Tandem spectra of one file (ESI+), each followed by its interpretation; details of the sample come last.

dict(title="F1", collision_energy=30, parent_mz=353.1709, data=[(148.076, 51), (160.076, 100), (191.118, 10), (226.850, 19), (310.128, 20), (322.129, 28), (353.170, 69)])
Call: [M+H]+ of C17H24N2O6; a weak lead is CNCCc1c[nH]c2ccc(OC3OC(CO)C(O)C(O)C3O)cc12 or something close to it.
Possible structures for C17H24N2O6 [M+H]+ (probability): CNCCc1c[nH]c2ccc(OC3OC(CO)C(O)C(O)C3O)cc12 (0.62); CNCCc1c[nH]c2cc(OC3OC(CO)C(O)C(O)C3O)ccc12 (in silico) (0.03); not listed (0.35)
Peak formulas, by exact mass: 148.076: C9H10NO+; 160.076: C10H10NO+; 191.118: C11H15N2O+; 310.128: C15H20NO6+ (C2H5N lost); 322.129: C16H20NO6+ (CH5N lost); 353.170: C17H25N2O6+ precursor

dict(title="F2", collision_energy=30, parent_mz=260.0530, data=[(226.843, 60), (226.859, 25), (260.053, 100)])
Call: Ion formula C11H11NNaO5+; adduct and structure open. This ion alone may not settle the call.

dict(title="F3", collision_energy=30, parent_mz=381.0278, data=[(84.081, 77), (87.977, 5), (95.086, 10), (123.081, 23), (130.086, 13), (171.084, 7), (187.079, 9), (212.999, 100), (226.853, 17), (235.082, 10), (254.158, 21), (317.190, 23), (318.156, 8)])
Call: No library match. No formula scored well. Fragments with one fitting formula: 130.086 C6H12NO2+, 123.081 C8H11O+, 95.086 C7H11+, 84.081 C5H10N+.
